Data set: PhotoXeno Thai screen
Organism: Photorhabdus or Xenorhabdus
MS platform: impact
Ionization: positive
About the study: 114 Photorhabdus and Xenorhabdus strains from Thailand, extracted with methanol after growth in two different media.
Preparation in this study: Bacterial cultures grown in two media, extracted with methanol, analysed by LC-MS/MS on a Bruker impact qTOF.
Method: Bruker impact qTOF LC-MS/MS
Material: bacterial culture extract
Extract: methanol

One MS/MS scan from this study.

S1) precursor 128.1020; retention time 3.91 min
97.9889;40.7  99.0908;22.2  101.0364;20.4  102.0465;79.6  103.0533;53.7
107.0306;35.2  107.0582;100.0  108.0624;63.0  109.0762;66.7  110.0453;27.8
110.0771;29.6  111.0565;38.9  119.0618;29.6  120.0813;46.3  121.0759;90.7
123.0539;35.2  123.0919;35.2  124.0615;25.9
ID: No confident formula. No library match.
